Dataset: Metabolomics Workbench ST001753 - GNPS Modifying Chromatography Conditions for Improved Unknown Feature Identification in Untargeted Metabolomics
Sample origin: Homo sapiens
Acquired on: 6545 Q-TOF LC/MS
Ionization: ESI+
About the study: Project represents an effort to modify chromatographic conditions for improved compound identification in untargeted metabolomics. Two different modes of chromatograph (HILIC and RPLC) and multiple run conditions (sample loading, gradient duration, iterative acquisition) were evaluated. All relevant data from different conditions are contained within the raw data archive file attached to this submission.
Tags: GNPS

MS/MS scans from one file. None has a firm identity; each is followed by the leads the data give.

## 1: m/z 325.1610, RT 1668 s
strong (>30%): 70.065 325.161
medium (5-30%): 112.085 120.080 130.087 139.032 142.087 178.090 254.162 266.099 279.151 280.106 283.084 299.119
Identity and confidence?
Low-mass fragments fit 130.087 C6H12NO2+, 70.065 C4H8N+.

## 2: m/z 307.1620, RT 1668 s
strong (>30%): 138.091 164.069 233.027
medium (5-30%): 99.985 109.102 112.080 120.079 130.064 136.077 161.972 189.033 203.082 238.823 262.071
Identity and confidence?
Low-mass fragments fit 136.077 C8H10NO+, 109.102 C8H13+.

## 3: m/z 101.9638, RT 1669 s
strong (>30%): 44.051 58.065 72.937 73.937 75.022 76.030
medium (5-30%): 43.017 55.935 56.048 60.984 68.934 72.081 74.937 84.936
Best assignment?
No confident match or formula.

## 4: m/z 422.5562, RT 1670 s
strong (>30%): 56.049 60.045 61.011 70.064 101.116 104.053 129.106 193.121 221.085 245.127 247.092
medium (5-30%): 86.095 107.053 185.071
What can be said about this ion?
Low-mass fragments fit 86.095 C5H12N+, 70.064 C4H8N+, 60.045 C2H6NO+, 56.049 C3H6N+.

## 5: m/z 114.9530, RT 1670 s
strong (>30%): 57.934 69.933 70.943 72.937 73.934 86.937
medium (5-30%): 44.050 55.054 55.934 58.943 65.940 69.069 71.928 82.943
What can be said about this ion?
Likely inorganic or metal-containing ion. (p = 0.80)

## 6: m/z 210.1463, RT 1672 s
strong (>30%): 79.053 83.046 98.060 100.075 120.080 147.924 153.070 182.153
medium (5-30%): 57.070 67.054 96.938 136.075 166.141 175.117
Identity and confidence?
Low-mass fragments fit 57.070 C4H9+.

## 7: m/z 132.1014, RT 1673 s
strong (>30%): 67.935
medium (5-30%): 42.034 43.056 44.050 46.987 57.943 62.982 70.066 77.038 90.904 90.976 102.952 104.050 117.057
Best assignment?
Ion formula probably C6H14NO2+. This spectrum alone may not be enough to confirm it. Some main peaks are unassigned, so the spectrum may be mixed.

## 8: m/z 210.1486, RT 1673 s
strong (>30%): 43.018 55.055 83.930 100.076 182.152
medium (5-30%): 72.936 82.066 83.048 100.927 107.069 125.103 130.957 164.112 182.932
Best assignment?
The ion is C12H20NO2+.
